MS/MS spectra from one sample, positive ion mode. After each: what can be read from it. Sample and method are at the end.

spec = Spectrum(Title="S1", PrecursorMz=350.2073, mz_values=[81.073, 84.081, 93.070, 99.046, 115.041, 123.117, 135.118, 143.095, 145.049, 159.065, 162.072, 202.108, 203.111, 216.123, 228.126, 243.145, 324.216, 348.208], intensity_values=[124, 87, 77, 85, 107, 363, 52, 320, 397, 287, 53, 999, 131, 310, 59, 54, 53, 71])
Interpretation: Tentatively Ile-Ala-Phe, CCC(C)C(N)C(=O)NC(C)C(=O)NC(Cc1ccccc1)C(=O)O or a related isomer (C18H27N3O4, [M+H]+). Likely class: Polypeptides. A better scan would help confirm this. Observed at 3.7 min.
Peaks:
  216.123 = C10H18NO4+
  202.108 = C9H16NO4+
  159.065 = C7H11O4+
  123.117 = C9H15+
  93.070 = C7H9+
  84.081 = C5H10N+
Possible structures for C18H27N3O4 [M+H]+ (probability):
  Ile-Ala-Phe, CCC(C)C(N)C(=O)NC(C)C(=O)NC(Cc1ccccc1)C(=O)O (66%)
  Leu-Ala-Phe, CC(C)CC(N)C(=O)NC(C)C(=O)NC(Cc1ccccc1)C(=O)O (5%)
  none of these (29%)

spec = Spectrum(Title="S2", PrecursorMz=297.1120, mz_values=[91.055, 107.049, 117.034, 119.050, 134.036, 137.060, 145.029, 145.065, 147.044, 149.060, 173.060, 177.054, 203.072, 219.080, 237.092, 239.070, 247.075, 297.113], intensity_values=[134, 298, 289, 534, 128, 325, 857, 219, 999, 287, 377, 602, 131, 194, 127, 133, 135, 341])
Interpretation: Likely COc1cc(C=CC(=O)C=Cc2ccc(O)cc2)ccc1O (C18H16O4, [M+H]+). Observed at 5.2 min.
Peaks:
  297.113 = C18H17O4+ (precursor)
  247.075 = C17H11O2+ (loss of CH6O2)
  239.070 = C15H11O3+ (loss of C3H6O)
  237.092 = C16H13O2+ (loss of C2H4O2)
  219.080 = C16H11O+ (loss of C2H6O3)
  177.054 = C10H9O3+ feruloyl acylium
  173.060 = C11H9O2+ (*C=CC(=O)C=Cc1ccc(O)cc1)
  149.060 = C9H9O2+
  147.044 = C9H7O2+ coumaroyl acylium
  145.065 = C10H9O+
  145.029 = C9H5O2+
  137.060 = C8H9O2+
  134.036 = C8H6O2+•
  119.050 = C8H7O+ (*C=Cc1ccc(O)cc1)
  117.034 = C8H5O+
  107.049 = C7H7O+
  91.055 = C7H7+ benzyl/tropylium
Possible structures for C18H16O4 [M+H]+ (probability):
  COc1cc(C=CC(=O)C=Cc2ccc(O)cc2)ccc1O (72%)
  none of these (28%)

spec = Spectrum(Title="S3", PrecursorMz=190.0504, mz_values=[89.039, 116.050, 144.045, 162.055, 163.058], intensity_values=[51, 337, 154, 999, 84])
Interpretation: Likely Kynurenic acid, O=C(O)c1cc(=O)c2ccccc2[nH]1 (C10H7NO3, [M+H]+). Likely class: Quinolines and derivatives. Observed at 1.2 min.
Peaks:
  162.055 = C9H8NO2+ (loss of CO)
  144.045 = C9H6NO+ (loss of CH2O2)
  116.050 = C8H6N+ (loss of C2H2O3)
  89.039 = C7H5+
Possible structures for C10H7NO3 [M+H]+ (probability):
  Kynurenic acid, O=C(O)c1cc(=O)c2ccccc2[nH]1 (80%)
  8-hydroxy-2-quinolinecarboxylic acid, O=C(O)c1ccc2cccc(O)c2n1 (5%)
  none of these (15%)

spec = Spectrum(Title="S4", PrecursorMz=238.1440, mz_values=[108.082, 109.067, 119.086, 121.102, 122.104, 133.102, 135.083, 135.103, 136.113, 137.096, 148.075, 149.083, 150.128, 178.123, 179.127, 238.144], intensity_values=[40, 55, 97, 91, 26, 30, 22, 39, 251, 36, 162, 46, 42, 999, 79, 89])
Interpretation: Ion C13H20NO3+, likely [M+H]+ of C13H19NO3; structure open. Observed at 5.4 min.
Peaks:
  238.144 = C13H20NO3+ (precursor)
  178.123 = C11H16NO+ (loss of C2H4O2)
  150.128 = C10H16N+ (loss of C3H4O3)
  148.075 = C9H10NO+ (loss of C4H10O2)
  136.113 = C9H14N+
  121.102 = C9H13+
  119.086 = C9H11+

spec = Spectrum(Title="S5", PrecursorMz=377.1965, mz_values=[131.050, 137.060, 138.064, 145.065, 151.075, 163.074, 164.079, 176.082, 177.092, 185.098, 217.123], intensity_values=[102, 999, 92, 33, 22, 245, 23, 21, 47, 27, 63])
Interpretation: Likely Bisphenol A bis(2,3-dihydroxypropyl) ether, CC(C)(c1ccc(OCC(O)CO)cc1)c1ccc(OCC(O)CO)cc1 (C21H28O6, [M+H]+). Likely class: Benzene and substituted derivatives. A better scan would help confirm this. Observed at 4.6 min.
Peaks:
  217.123 = C14H17O2+
  177.092 = C11H13O2+
  137.060 = C8H9O2+
  131.050 = C9H7O+
Possible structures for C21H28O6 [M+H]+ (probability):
  Bisphenol A bis(2,3-dihydroxypropyl) ether, CC(C)(c1ccc(OCC(O)CO)cc1)c1ccc(OCC(O)CO)cc1 (71%)
  none of these (29%)

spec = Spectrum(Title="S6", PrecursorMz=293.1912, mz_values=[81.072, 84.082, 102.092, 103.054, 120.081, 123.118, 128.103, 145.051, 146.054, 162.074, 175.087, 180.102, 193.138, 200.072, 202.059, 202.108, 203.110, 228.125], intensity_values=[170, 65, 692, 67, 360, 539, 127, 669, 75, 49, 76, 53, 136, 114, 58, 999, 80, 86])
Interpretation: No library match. No confident formula. Low-mass fragments fit 102.092 C5H12NO+. Observed at 3.1 min.

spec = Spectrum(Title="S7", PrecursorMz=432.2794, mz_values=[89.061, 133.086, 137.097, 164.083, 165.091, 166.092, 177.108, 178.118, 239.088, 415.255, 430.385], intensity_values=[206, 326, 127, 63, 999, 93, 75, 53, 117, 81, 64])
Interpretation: Likely Nonaethylene glycol, OCCOCCOCCOCCOCCOCCOCCOCCOCCO (C18H38O10, [M+NH4]+). Observed at 3.5 min.
Peaks:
  415.255 = C18H39O10+ (loss of NH3)
  165.091 = C10H13O2+
  137.097 = C9H13O+
  133.086 = C6H13O3+ (*CCOCCOCCO)
  89.061 = C4H9O2+ (*CCOCCO)
Possible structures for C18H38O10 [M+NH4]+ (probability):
  Nonaethylene glycol, OCCOCCOCCOCCOCCOCCOCCOCCOCCO (75%)
  none of these (25%)

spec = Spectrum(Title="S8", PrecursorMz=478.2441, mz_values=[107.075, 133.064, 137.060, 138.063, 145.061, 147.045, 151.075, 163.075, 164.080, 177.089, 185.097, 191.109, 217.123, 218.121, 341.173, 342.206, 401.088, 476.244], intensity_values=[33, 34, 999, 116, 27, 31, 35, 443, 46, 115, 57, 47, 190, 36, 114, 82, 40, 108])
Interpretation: [M+NH4]+ of C25H32O8; best candidate, uncertain: Diacetoxy-1,7-bis-(4-hydroxy-3-methoxy-phenyl)heptane, COc1cc(CCC(CC(CCc2ccc(O)c(OC)c2)OC(C)=O)OC(C)=O)ccc1O. This ion alone may not settle the call. Observed at 6.0 min.
Peaks:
  342.206 = C21H28NO3+
  217.123 = C14H17O2+
  185.097 = C13H13O+
  163.075 = C10H11O2+
  137.060 = C8H9O2+

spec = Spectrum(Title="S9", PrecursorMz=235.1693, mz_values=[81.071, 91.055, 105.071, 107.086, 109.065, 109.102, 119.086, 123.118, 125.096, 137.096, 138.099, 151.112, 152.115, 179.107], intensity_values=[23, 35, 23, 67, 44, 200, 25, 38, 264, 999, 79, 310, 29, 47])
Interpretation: Ion C15H23O2+, likely [M+H]+ of C15H22O2; structure open. Observed at 5.9 min.
Peaks:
  179.107 = C11H15O2+ (loss of C4H8)
  151.112 = C10H15O+ (loss of C5H8O)
  137.096 = C9H13O+ (loss of C6H10O)
  125.096 = C8H13O+
  109.102 = C8H13+
  109.065 = C7H9O+
  107.086 = C8H11+
Possible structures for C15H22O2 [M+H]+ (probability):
  CC(C)=CC(=O)CC(C)C1CCC(C)=CC1=O (29%)
  none of these (71%)

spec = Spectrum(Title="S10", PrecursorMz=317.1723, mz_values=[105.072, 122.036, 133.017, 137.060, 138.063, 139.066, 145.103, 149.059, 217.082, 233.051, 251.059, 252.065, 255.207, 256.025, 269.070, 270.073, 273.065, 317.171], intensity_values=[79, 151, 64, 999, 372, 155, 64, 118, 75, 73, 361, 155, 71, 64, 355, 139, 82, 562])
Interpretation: Reads as calcium adduct ion (CaC11H30N2O4Na+). Observed at 5.7 min.

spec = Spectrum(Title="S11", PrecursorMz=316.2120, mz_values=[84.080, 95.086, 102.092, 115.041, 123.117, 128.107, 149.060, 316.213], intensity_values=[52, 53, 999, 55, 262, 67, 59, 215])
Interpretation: Ion C16H30NO5+, likely [M+H]+ of C16H29NO5; structure open. Likely class: Fatty Acyls. Observed at 2.5 min.
Peaks:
  316.213 = C16H30NO5+ (precursor)
  149.060 = C9H9O2+
  128.107 = C7H14NO+
  123.117 = C9H15+
  102.092 = C5H12NO+
  95.086 = C7H11+
Possible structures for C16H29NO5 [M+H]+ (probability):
  COC(=O)CCC(=O)OCCN1C(C)(C)CC(O)CC1(C)C (11%)
  CC1(C)CC(OC(=O)CCCC(=O)O)CC(C)(C)N1CCO (in silico) (3%)
  COC(=O)CCC(=O)OC1CC(C)(C)N(CCO)C(C)(C)C1 (in silico) (3%)
  none of these (83%)

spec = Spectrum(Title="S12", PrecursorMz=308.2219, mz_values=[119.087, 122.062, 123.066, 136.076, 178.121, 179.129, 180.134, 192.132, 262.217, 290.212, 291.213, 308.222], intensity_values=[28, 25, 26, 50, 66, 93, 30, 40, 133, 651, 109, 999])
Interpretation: The ion is C18H30NO3+. A better scan would help confirm this. Observed at 4.7 min.
Peaks:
  308.222 = C18H30NO3+ (precursor)
  290.212 = C18H28NO2+ (loss of H2O)
  262.217 = C17H28NO+ (loss of CH2O2)
  136.076 = C8H10NO+
  119.087 = C9H11+

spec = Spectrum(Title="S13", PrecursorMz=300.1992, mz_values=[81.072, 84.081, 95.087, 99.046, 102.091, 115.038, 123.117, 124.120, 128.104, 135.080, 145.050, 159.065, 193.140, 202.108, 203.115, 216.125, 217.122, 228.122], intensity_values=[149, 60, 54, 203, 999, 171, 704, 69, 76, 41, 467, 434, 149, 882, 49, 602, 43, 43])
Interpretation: Reads as magnesium adduct ion (MgC12H31NO4Na+). Observed at 3.5 min.

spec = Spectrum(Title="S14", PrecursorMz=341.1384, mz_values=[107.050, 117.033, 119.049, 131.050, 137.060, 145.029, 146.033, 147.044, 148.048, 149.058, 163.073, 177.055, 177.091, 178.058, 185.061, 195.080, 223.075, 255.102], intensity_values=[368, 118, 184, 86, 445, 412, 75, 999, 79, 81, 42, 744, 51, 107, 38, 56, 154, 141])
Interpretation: [M+H]+ of C20H20O5; best candidate, uncertain: COc1cc(C=CC(=O)CC(=O)CCc2ccc(O)cc2)ccc1O. Observed at 6.0 min.
Peaks:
  255.102 = C16H15O3+ (loss of C4H6O2)
  223.075 = C15H11O2+
  195.080 = C14H11O+
  177.091 = C11H13O2+
  177.055 = C10H9O3+
  147.044 = C9H7O2+
  145.029 = C9H5O2+
  137.060 = C8H9O2+
  131.050 = C9H7O+
  119.049 = C8H7O+
  117.033 = C8H5O+
  107.050 = C7H7O+
Possible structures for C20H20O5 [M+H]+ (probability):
  COc1cc(C=CC(=O)CC(=O)CCc2ccc(O)cc2)ccc1O (51%)
  none of these (49%)

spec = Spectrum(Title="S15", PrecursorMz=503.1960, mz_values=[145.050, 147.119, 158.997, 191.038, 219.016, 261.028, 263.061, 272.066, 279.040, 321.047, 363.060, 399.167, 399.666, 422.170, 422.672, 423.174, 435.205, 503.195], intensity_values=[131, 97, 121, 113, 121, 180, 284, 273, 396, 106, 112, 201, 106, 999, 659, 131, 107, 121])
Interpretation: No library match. No confident formula. Observed at 4.8 min.

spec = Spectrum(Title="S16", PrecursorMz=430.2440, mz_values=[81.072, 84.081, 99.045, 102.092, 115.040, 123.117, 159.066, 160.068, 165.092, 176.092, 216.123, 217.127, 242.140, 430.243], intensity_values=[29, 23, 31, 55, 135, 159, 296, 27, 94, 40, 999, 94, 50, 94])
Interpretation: Likely COC(=O)CCC(=O)OCCN1C(C)(C)CC(OC(=O)CCC(=O)OC)CC1(C)C (C21H35NO8, [M+H]+). Observed at 3.9 min.
Peaks:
  430.243 = C21H36NO8+ (precursor)
  216.123 = C10H18NO4+
  176.092 = C7H14NO4+
  165.092 = C10H13O2+
  159.066 = C7H11O4+ (*CCOC(=O)CCC(=O)OC)
  123.117 = C9H15+
  115.040 = C5H7O3+ (*C(=O)CCC(=O)OC)
  102.092 = C5H12NO+
Possible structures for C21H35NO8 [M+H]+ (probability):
  COC(=O)CCC(=O)OCCN1C(C)(C)CC(OC(=O)CCC(=O)OC)CC1(C)C (78%)
  none of these (22%)

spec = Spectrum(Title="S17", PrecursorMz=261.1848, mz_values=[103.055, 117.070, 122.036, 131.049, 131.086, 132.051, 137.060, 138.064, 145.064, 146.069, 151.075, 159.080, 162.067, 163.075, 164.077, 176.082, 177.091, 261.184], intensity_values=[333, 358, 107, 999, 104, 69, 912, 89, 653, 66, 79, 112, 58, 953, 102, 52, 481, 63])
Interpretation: [M+H-H2O]+ of C17H26O3; best candidate, uncertain: Paradol, CCCCCCCC(=O)CCc1ccc(O)c(OC)c1. Observed at 5.6 min.
Peaks:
  261.184 = C17H25O2+ (precursor)
  177.091 = C11H13O2+ (loss of C6H12)
  163.075 = C10H11O2+ (loss of C7H14)
  159.080 = C11H11O+
  151.075 = C9H11O2+
  137.060 = C8H9O2+
  131.086 = C10H11+
  131.049 = C9H7O+
  122.036 = C7H6O2+•
  117.070 = C9H9+
  103.055 = C8H7+
Possible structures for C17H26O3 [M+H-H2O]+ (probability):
  Paradol, CCCCCCCC(=O)CCc1ccc(O)c(OC)c1 (67%)
  none of these (33%)

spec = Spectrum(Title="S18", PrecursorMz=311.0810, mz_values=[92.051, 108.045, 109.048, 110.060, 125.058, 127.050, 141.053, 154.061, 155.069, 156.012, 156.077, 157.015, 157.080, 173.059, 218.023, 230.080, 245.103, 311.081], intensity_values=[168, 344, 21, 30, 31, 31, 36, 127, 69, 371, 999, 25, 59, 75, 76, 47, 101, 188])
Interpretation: Likely Sulfadimethoxine, COc1cc(NS(=O)(=O)c2ccc(N)cc2)nc(OC)n1 (C12H14N4O4S, [M+H]+). Likely class: Benzene and substituted derivatives. Observed at 4.3 min.
Peaks:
  311.081 = C12H15N4O4S+ (precursor)
  245.103 = C12H13N4O2+ (loss of H2O2S)
  218.023 = C6H8N3O4S+ (*S(=O)(=O)Nc1cc(OC)nc(OC)n1)
  156.077 = C6H10N3O2+ (*Nc1cc(OC)nc(OC)n1)
  156.012 = C6H6NO2S+ (*S(=O)(=O)c1ccc(N)cc1)
  154.061 = C6H8N3O2+ (*Nc1cc(OC)nc(OC)n1)
  108.045 = C6H6NO+
  92.051 = C6H6N+ (*c1ccc(N)cc1)
Possible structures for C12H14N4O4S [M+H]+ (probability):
  Sulfadimethoxine, COc1cc(NS(=O)(=O)c2ccc(N)cc2)nc(OC)n1 (79%)
  sulphamoprine, COc1cc(OC)nc(NS(=O)(=O)c2ccc(N)cc2)n1 (9%)
  Sulfadoxine, COc1ncnc(NS(=O)(=O)c2ccc(N)cc2)c1OC (5%)
  none of these (7%)

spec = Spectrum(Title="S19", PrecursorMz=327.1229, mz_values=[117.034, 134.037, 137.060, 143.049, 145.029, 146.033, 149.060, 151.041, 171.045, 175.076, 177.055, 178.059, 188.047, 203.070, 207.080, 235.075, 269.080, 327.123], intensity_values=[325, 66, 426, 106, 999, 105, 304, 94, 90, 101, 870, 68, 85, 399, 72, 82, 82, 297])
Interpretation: [M+H]+ of C19H18O5; best candidate, uncertain: 1,5-Bis(4-hydroxy-3-methoxyphenyl)-1,4-pentadien-3-one, COc1cc(C=CC(=O)C=Cc2ccc(O)c(OC)c2)ccc1O. Likely class: Cinnamic acids and derivatives. Observed at 5.2 min.
Peaks:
  327.123 = C19H19O5+ (precursor)
  269.080 = C16H13O4+ (loss of C3H6O)
  235.075 = C16H11O2+ (loss of C3H8O3)
  207.080 = C15H11O+
  203.070 = C12H11O3+
  177.055 = C10H9O3+
  175.076 = C11H11O2+
  171.045 = C11H7O2+
  149.060 = C9H9O2+
  145.029 = C9H5O2+
  143.049 = C10H7O+
  137.060 = C8H9O2+
  117.034 = C8H5O+
Possible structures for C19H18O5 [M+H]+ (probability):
  1,5-Bis(4-hydroxy-3-methoxyphenyl)-1,4-pentadien-3-one, COc1cc(C=CC(=O)C=Cc2ccc(O)c(OC)c2)ccc1O (58%)
  1,5-bis(2-hydroxy-5-methoxyphenyl)penta-1,4-dien-3-one, COc1ccc(O)c(C=CC(=O)C=Cc2cc(OC)ccc2O)c1 (9%)
  none of these (33%)

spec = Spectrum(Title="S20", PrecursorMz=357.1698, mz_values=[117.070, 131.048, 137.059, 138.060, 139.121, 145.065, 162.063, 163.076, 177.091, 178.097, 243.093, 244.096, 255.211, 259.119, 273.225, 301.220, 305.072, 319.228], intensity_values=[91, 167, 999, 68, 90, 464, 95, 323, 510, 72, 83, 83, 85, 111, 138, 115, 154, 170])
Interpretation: Tentative composition C21H25O5+. A better scan would help confirm this. Observed at 4.8 min.

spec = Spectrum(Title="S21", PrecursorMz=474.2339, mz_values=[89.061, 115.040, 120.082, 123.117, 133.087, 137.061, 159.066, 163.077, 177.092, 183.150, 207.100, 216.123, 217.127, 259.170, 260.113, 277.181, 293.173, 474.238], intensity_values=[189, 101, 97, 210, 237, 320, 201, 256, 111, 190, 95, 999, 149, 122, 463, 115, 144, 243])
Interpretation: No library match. No confident formula. Low-mass fragments fit 159.066 C7H11O4+, 133.087 C6H13O3+, 123.117 C9H15+, 115.040 C5H7O3+. Often a marker: 133.087 (polyethylene glycol unit); isomers are possible. Observed at 3.6 min.

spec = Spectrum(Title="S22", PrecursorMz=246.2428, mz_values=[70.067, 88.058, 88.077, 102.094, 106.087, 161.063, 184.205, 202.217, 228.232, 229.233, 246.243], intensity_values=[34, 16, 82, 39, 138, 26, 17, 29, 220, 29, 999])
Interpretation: Ion C14H32NO2+, likely [M+H]+ of C14H31NO2; structure open. A better scan would help confirm this. Observed at 5.0 min.
Peaks:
  246.243 = C14H32NO2+ (precursor)
  228.232 = C14H30NO+ (loss of H2O)
  202.217 = C12H28NO+ (loss of C2H4O)
  184.205 = C12H26N+ (loss of C2H6O2)
  106.087 = C4H12NO2+
  88.077 = C4H10NO+
Possible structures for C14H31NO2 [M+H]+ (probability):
  3-(undecylamino)propane-1,2-diol, CCCCCCCCCCCNCC(O)CO (20%)
  none of these (80%)

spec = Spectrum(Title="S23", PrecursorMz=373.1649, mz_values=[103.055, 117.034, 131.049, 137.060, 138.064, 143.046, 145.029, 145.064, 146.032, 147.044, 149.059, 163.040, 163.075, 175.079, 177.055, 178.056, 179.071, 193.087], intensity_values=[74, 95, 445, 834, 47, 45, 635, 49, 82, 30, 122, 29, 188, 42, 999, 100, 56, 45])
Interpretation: Likely 5-hydroxy-1,7-bis(4-hydroxy-3-methoxyphenyl)hept-1-en-3-one, COc1cc(C=CC(=O)CC(O)CCc2ccc(O)c(OC)c2)ccc1O (C21H24O6, [M+H]+). Likely class: Diarylheptanoids. Observed at 4.8 min.
Peaks:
  193.087 = C11H13O3+
  179.071 = C10H11O3+
  177.055 = C10H9O3+ feruloyl acylium
  163.075 = C10H11O2+
  149.059 = C9H9O2+
  145.064 = C10H9O+
  145.029 = C9H5O2+
  137.060 = C8H9O2+ (*Cc1ccc(O)c(OC)c1)
  131.049 = C9H7O+
  117.034 = C8H5O+
  103.055 = C8H7+
Possible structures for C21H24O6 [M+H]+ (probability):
  5-hydroxy-1,7-bis(4-hydroxy-3-methoxyphenyl)hept-1-en-3-one, COc1cc(C=CC(=O)CC(O)CCc2ccc(O)c(OC)c2)ccc1O (72%)
  none of these (28%)

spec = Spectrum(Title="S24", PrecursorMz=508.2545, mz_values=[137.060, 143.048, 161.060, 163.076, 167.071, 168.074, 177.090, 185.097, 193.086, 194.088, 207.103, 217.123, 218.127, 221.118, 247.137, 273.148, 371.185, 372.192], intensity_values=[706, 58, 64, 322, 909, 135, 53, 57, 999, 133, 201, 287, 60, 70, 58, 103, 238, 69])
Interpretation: [M+NH4]+ of C26H34O9; best candidate, uncertain: COc1cc(CCC(CC(CCc2cc(OC)c(O)c(OC)c2)OC(C)=O)OC(C)=O)ccc1O. Observed at 5.9 min.
Peaks:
  371.185 = C22H27O5+
  273.148 = C17H21O3+
  221.118 = C13H17O3+
  217.123 = C14H17O2+
  193.086 = C11H13O3+
  185.097 = C13H13O+
  177.090 = C11H13O2+
  167.071 = C9H11O3+
  163.076 = C10H11O2+
  161.060 = C10H9O2+
  137.060 = C8H9O2+
Possible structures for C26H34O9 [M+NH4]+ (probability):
  COc1cc(CCC(CC(CCc2cc(OC)c(O)c(OC)c2)OC(C)=O)OC(C)=O)ccc1O (55%)
  none of these (45%)

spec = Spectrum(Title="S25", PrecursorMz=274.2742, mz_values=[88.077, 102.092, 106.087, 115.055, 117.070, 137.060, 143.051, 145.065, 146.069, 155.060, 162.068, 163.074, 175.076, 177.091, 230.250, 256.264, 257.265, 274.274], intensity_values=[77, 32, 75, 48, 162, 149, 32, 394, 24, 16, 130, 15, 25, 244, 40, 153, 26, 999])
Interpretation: The ion is C16H36NO2+. Observed at 5.8 min.

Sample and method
Source given for the study: food metagenome
Mass spectrometer: maXis
Method: C18 reverse phase UHPLC, ESI positive, Bruker maXis impact HD
Material: Juice_with_coconut
Extract: ethanol-water (9:1)
Setting: liquid
Food category: food_source_plant
Study: GFOP - Food - Beverage - Data set 1
Tags: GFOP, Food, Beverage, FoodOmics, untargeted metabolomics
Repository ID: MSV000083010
